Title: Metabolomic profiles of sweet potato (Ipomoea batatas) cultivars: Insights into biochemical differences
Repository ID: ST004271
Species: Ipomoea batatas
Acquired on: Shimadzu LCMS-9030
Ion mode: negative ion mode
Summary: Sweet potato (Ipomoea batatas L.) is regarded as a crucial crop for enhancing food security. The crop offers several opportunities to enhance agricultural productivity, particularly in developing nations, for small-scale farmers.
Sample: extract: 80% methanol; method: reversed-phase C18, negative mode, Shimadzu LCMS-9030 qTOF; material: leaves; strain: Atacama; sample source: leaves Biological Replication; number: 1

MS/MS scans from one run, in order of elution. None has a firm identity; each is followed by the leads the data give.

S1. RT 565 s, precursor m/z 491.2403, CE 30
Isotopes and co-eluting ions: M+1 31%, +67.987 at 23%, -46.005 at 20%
255.2333, int 100 (C16H31O2-)
What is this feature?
Best ion formula, uncertain: C21H41NaO9P-. Another ion of the same compound would help confirm this.

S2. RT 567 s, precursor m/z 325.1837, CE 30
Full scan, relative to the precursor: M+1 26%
183.0119, int 100 (C8H7O3S-)
325.1846, int 75 (C18H29O3S- precursor)
184.0205, int 18 (C8H8O3S-•)
101.0600, int 8 (C5H9O2-)
Annotation?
[M-H]- of C18H30O3S; a weak lead is Dodecylbenzenesulfonic acid, CCCCCCCCCCCCc1ccc(S(=O)(=O)O)cc1 or something close to it. Class: Benzene and substituted derivatives.
Chance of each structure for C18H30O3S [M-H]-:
Dodecylbenzenesulfonic acid, CCCCCCCCCCCCc1ccc(S(=O)(=O)O)cc1 0.47
4-dodecan-3-ylbenzenesulfonic acid, CCCCCCCCCC(CC)c1ccc(S(=O)(=O)O)cc1 0.06
2-dodecylbenzenesulfonic acid, CCCCCCCCCCCCc1ccccc1S(=O)(=O)O 0.04
4-(4,6,8-trimethylnonan-2-yl)benzenesulfonic acid, CC(C)CC(C)CC(C)CC(C)c1ccc(S(=O)(=O)O)cc1 0.03
none of these 0.40

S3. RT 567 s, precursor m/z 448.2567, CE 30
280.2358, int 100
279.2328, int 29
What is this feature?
Composition C22H40O7P-; not identified further. What was isolated is the M+1 isotope of that ion.

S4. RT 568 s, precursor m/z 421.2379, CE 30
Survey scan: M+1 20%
185.0225, int 100 (C4H10O6P-)
110.9846, int 43 (CH4O4P-)
What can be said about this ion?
Ion C20H38O7P-, likely [M-H]- of C20H39O7P; structure open. Class: Glycerophospholipids.
Chance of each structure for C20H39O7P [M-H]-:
CCCCCCC=CCCCCCCCC(=O)OCC(O)COP(=O)(O)OC (in silico) 0.14
none of these 0.86

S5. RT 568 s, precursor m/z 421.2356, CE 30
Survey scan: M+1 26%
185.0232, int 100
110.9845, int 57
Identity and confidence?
Ion C20H38O7P-, likely [M-H]- of C20H39O7P; structure open.

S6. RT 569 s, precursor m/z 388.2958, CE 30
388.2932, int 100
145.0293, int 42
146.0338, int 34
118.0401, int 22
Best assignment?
Best ion formula, uncertain: C25H39O3-. What was isolated is the M+1 isotope of that ion.

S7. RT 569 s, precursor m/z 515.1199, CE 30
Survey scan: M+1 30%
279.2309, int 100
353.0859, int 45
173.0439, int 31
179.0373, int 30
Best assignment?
Composition C25H23O12-; not identified further. This scan alone may not settle the call. Much of the strong signal is not assigned to this ion.

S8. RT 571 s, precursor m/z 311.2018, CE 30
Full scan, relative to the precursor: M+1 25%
149.0969, int 100 (C10H13O-)
183.0117, int 19
Which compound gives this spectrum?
Ion C21H27O2-, likely [M-H]- of C21H28O2; structure open. Class: Benzene and substituted derivatives.
Chance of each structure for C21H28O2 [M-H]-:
2-[(3,5-diethyl-2-hydroxyphenyl)methyl]-4,6-diethylphenol, CCc1cc(CC)c(O)c(Cc2cc(CC)cc(CC)c2O)c1 0.10
Cc1cc(Cc2cc(C)c(C(C)C)cc2O)c(O)cc1C(C)C 0.07
2-tert-butyl-6-[(3-tert-butyl-2-hydroxyphenyl)methyl]phenol, CC(C)(C)c1cccc(Cc2cccc(C(C)(C)C)c2O)c1O 0.06
4-tert-butyl-2-[(5-tert-butyl-2-hydroxyphenyl)methyl]phenol, CC(C)(C)c1ccc(O)c(Cc2cc(C(C)(C)C)ccc2O)c1 0.06
none of these 0.71

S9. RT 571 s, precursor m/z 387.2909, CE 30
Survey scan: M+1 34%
387.2909, int 100 (C25H39O3- precursor)
145.0296, int 70 (C9H5O2-)
118.0429, int 29 (C8H6O-•)
117.0341, int 29 (C8H5O-)
119.0495, int 13 (C8H7O-)
163.0416, int 11
What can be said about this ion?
Likely Hexadecyl 3-(4-hydroxyphenyl)prop-2-enoate, CCCCCCCCCCCCCCCCOC(=O)C=Cc1ccc(O)cc1 or a close isomer (C25H40O3, [M-H]-). Class: Cinnamic acids and derivatives.
Chance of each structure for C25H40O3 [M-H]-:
Hexadecyl 3-(4-hydroxyphenyl)prop-2-enoate, CCCCCCCCCCCCCCCCOC(=O)C=Cc1ccc(O)cc1 0.73
octyl 3-(4-octoxyphenyl)prop-2-enoate, CCCCCCCCOC(=O)C=Cc1ccc(OCCCCCCCC)cc1 0.03
none of these 0.24

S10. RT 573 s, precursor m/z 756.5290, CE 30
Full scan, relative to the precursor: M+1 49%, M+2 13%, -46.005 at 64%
710.5228, int 100 (C40H72NO9- (loss of CH2O2))
530.4583, int 34 (C34H60NO3-)
119.0342, int 18 (C4H7O4-)
Annotation?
Best ion formula, uncertain: C41H74NO11-. This scan alone may not settle the call.

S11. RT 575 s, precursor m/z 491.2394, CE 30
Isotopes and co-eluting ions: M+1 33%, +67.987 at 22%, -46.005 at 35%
255.2332, int 100 (C16H31O2-)
167.0115, int 7
Best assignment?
Best ion formula, uncertain: C21H41NaO9P-. Another ion of the same compound would help confirm this.

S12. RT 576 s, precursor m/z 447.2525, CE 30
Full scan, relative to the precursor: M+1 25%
279.2325, int 100 (C18H31O2-)
167.0118, int 4
Which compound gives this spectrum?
[M-H]- of C22H41O7P; a weak lead is CCCCCC=CCC=CCCCCCCCC(=O)OCC(O)COP(=O)(O)OC or something close to it. Class: Glycerophospholipids.
Chance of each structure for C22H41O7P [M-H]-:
CCCCCC=CCC=CCCCCCCCC(=O)OCC(O)COP(=O)(O)OC 0.56
CCCCCC=CCC=CCCCCCCCC(=O)OC(CO)COP(=O)(O)OC (in silico) 0.06
none of these 0.38

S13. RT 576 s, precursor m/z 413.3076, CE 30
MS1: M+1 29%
413.3069, int 100 (C27H41O3- precursor)
145.0295, int 42 (C9H5O2-)
119.0497, int 14 (C8H7O-)
What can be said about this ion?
Ion C27H41O3-, likely [M-H]- of C27H42O3; structure open. This scan alone may not settle the call.
Chance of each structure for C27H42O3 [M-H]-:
[(Z)-octadec-9-enyl] (E)-3-(4-hydroxyphenyl)prop-2-enoate, CCCCCCCCC=CCCCCCCCCOC(=O)C=Cc1ccc(O)cc1 0.11
none of these 0.89

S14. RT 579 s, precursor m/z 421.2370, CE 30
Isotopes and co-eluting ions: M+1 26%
185.0217, int 100 (C4H10O6P-)
110.9858, int 46 (CH4O4P-)
What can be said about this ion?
Ion C20H38O7P-, likely [M-H]- of C20H39O7P; structure open. Class: Glycerophospholipids.
Chance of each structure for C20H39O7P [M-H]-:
CCCCCCC=CCCCCCCCC(=O)OCC(O)COP(=O)(O)OC (in silico) 0.14
none of these 0.86

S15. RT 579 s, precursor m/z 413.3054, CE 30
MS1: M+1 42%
413.3073, int 100 (C27H41O3- precursor)
145.0294, int 32 (C9H5O2-)
117.0358, int 13
Best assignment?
Ion C27H41O3-, likely [M-H]- of C27H42O3; structure open. Class: Cinnamic acids and derivatives.
Chance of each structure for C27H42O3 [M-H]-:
[(Z)-octadec-9-enyl] (E)-3-(4-hydroxyphenyl)prop-2-enoate, CCCCCCCCC=CCCCCCCCCOC(=O)C=Cc1ccc(O)cc1 0.13
none of these 0.87

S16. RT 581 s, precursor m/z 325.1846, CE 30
325.1837, int 100 (C18H29O3S- precursor)
183.0111, int 93 (C8H7O3S-)
184.0174, int 38
Annotation?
[M-H]- of C18H30O3S; a weak lead is 4-dodecan-4-ylbenzenesulfonic acid, CCCCCCCCC(CCC)c1ccc(S(=O)(=O)O)cc1 or something close to it. Class: Benzene and substituted derivatives.
Chance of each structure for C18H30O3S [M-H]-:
4-dodecan-2-ylbenzenesulfonic acid, CCCCCCCCCCC(C)c1ccc(S(=O)(=O)O)cc1 0.18
4-dodecan-3-ylbenzenesulfonic acid, CCCCCCCCCC(CC)c1ccc(S(=O)(=O)O)cc1 0.12
4-dodecan-4-ylbenzenesulfonic acid, CCCCCCCCC(CCC)c1ccc(S(=O)(=O)O)cc1 0.05
4-dodecan-5-ylbenzenesulfonic acid, CCCCCCCC(CCCC)c1ccc(S(=O)(=O)O)cc1 0.03
none of these 0.62

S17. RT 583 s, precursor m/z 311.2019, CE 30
149.0972, int 100 (C10H13O-)
183.0103, int 34
Best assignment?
Ion C21H27O2-, likely [M-H]- of C21H28O2; structure open. Class: Benzene and substituted derivatives. The spectrum may be mixed.
Chance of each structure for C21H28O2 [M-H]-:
2-[(3,5-diethyl-2-hydroxyphenyl)methyl]-4,6-diethylphenol, CCc1cc(CC)c(O)c(Cc2cc(CC)cc(CC)c2O)c1 0.10
Cc1cc(Cc2cc(C)c(C(C)C)cc2O)c(O)cc1C(C)C 0.07
2-tert-butyl-6-[(3-tert-butyl-2-hydroxyphenyl)methyl]phenol, CC(C)(C)c1cccc(Cc2cccc(C(C)(C)C)c2O)c1O 0.06
4-tert-butyl-2-[(5-tert-butyl-2-hydroxyphenyl)methyl]phenol, CC(C)(C)c1ccc(O)c(Cc2cc(C(C)(C)C)ccc2O)c1 0.06
none of these 0.71

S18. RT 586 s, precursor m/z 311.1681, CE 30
149.0970, int 100 (C10H13O-)
183.0128, int 39 (C8H7O3S-)
311.1703, int 33 (C17H27O3S- precursor)
Identity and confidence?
Best ion formula, uncertain: C17H27O3S-. Class: Benzene and substituted derivatives. The spectrum may be mixed.

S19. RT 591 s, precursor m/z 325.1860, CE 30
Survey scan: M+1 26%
183.0122, int 100 (C8H7O3S-)
325.1859, int 72 (C18H29O3S- precursor)
149.0968, int 42 (C10H13O-)
184.0196, int 27 (C8H8O3S-•)
What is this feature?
[M-H]- of C18H30O3S; a weak lead is Dodecylbenzenesulfonic acid, CCCCCCCCCCCCc1ccc(S(=O)(=O)O)cc1 or something close to it.
Chance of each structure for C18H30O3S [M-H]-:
Dodecylbenzenesulfonic acid, CCCCCCCCCCCCc1ccc(S(=O)(=O)O)cc1 0.41
none of these 0.59

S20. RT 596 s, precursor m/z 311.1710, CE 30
149.0968, int 100 (C10H13O-)
183.0126, int 28 (C8H7O3S-)
311.1713, int 17 (C17H27O3S- precursor)
146.6901, int 7
Best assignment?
Best ion formula, uncertain: C17H27O3S-. Class: Benzene and substituted derivatives. The spectrum may be mixed.

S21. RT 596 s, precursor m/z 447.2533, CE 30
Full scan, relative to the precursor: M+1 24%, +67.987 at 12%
279.2325, int 100 (C18H31O2-)
279.1827, int 6
Which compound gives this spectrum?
[M-H]- of C22H41O7P; a weak lead is CCCCCC=CCC=CCCCCCCCC(=O)OCC(O)COP(=O)(O)OC or something close to it. Class: Glycerophospholipids. This scan alone may not settle the call.
Chance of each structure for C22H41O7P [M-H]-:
CCCCCC=CCC=CCCCCCCCC(=O)OCC(O)COP(=O)(O)OC 0.51
CCCCCC=CCC=CCCCCCCCC(=O)OC(CO)COP(=O)(O)OC (in silico) 0.05
none of these 0.44

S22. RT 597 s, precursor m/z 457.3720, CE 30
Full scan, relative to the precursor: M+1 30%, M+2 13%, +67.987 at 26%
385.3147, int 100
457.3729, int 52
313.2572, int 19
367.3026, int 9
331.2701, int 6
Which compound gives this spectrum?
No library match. Ranked ion formulas (unconfirmed): C27H53O3S- (70% of fragment height). If right, neutral C27H54O3S, [M-H]-. Under C27H53O3S-: main product ions: 385.3147 C23H45O2S-, 367.3026 C23H43OS-, 313.2572 C19H37OS-.

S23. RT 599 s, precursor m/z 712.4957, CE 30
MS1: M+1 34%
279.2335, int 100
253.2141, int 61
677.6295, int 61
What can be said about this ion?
Best ion formula, uncertain: C40H72O8P-. What was isolated is the M+1 isotope of that ion.

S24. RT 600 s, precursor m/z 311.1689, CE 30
149.0969, int 100 (C10H13O-)
183.0125, int 39 (C8H7O3S-)
311.1672, int 20 (C17H27O3S- precursor)
Identity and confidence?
Best ion formula, uncertain: C17H27O3S-. Class: Benzene and substituted derivatives. The spectrum may be mixed.

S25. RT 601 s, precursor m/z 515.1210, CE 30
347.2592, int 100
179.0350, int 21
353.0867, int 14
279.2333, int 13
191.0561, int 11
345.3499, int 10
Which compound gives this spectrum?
Composition C25H23O12-; not identified further. Much of the strong signal is not assigned to this ion. The spectrum may be mixed.

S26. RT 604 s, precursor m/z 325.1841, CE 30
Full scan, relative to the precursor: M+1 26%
325.1837, int 100 (C18H29O3S- precursor)
183.0110, int 86 (C8H7O3S-)
149.0966, int 47 (C10H13O-)
Identity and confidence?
Ion C18H29O3S-, likely [M-H]- of C18H30O3S; structure open. Class: Benzene and substituted derivatives. This scan alone may not settle the call.
Chance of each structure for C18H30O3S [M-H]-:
4-dodecan-2-ylbenzenesulfonic acid, CCCCCCCCCCC(C)c1ccc(S(=O)(=O)O)cc1 0.16
4-dodecan-3-ylbenzenesulfonic acid, CCCCCCCCCC(CC)c1ccc(S(=O)(=O)O)cc1 0.11
4-dodecan-4-ylbenzenesulfonic acid, CCCCCCCCC(CCC)c1ccc(S(=O)(=O)O)cc1 0.05
4-dodecan-5-ylbenzenesulfonic acid, CCCCCCCC(CCCC)c1ccc(S(=O)(=O)O)cc1 0.03
none of these 0.65

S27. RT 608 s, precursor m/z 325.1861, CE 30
183.0117, int 100 (C8H7O3S-)
325.1843, int 63 (C18H29O3S- precursor)
149.0952, int 20
What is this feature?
Ion C18H29O3S-, likely [M-H]- of C18H30O3S; structure open. Class: Benzene and substituted derivatives. This scan alone may not settle the call.
Chance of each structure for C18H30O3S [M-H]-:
4-dodecan-2-ylbenzenesulfonic acid, CCCCCCCCCCC(C)c1ccc(S(=O)(=O)O)cc1 0.16
4-dodecan-3-ylbenzenesulfonic acid, CCCCCCCCCC(CC)c1ccc(S(=O)(=O)O)cc1 0.11
4-dodecan-4-ylbenzenesulfonic acid, CCCCCCCCC(CCC)c1ccc(S(=O)(=O)O)cc1 0.05
4-dodecan-5-ylbenzenesulfonic acid, CCCCCCCC(CCCC)c1ccc(S(=O)(=O)O)cc1 0.03
none of these 0.65

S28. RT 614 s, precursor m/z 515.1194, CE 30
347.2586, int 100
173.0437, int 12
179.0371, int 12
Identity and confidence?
Composition C25H23O12-; not identified further. This scan alone may not settle the call. Much of the strong signal is not assigned to this ion. The spectrum may be mixed.

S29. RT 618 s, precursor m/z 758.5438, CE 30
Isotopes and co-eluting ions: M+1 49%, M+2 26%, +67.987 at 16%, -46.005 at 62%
712.5375, int 100 (C40H74NO9- (loss of CH2O2))
532.4770, int 47
533.2227, int 13
Annotation?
Composition C41H76NO11-; not identified further. Class: Sphingolipids. This scan alone may not settle the call.

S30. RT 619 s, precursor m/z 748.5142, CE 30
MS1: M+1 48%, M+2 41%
712.5395, int 100 (C40H74NO9- (loss of HCl))
657.3461, int 18
What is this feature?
Likely the lipid HexCer 34:2;O3 (C40H75NO9, [M+Cl]-). Another ion of the same compound would help confirm this.

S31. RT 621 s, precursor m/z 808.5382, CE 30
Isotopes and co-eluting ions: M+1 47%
712.5381, int 100 (C40H74NO9- (loss of CH5O3P))
382.1487, int 37
Best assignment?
Best ion formula, uncertain: C41H79NO12P-. This scan alone may not settle the call.

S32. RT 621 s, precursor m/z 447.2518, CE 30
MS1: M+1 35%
279.2324, int 100 (C18H31O2-)
163.0764, int 16 (C10H11O2-)
197.8959, int 5
What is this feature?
Best ion formula, uncertain: C22H40O7P-.
Chance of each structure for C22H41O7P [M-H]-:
CCCCCC=CCC=CCCCCCCCC(=O)OCC(O)COP(=O)(O)OC 0.38
none of these 0.62

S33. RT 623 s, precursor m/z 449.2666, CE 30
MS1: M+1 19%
281.2487, int 100 (C18H33O2-)
185.0218, int 17 (C4H10O6P-)
Which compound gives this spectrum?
Ion C22H42O7P-, likely [M-H]- of C22H43O7P; structure open. Class: Glycerophospholipids.
Chance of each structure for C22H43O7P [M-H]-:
CCCCCCCCC=CCCCCCCCC(=O)OCC(O)COP(=O)(O)OC 0.47
CCCCCCCCC=CCCCCCCCC(=O)OC(CO)COP(=O)(O)OC 0.17
(2-methoxy-3-phosphonooxypropyl) (Z)-octadec-9-enoate, CCCCCCCCC=CCCCCCCCC(=O)OCC(COP(=O)(O)O)OC 0.04
none of these 0.32

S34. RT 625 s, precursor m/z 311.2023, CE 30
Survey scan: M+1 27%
149.0970, int 100 (C10H13O-)
183.0123, int 41
Annotation?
Ion C21H27O2-, likely [M-H]- of C21H28O2; structure open. Class: Benzene and substituted derivatives.
Chance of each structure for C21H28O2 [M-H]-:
2-[(3,5-diethyl-2-hydroxyphenyl)methyl]-4,6-diethylphenol, CCc1cc(CC)c(O)c(Cc2cc(CC)cc(CC)c2O)c1 0.10
Cc1cc(Cc2cc(C)c(C(C)C)cc2O)c(O)cc1C(C)C 0.07
2-tert-butyl-6-[(3-tert-butyl-2-hydroxyphenyl)methyl]phenol, CC(C)(C)c1cccc(Cc2cccc(C(C)(C)C)c2O)c1O 0.06
4-tert-butyl-2-[(5-tert-butyl-2-hydroxyphenyl)methyl]phenol, CC(C)(C)c1ccc(O)c(Cc2cc(C(C)(C)C)ccc2O)c1 0.06
none of these 0.71
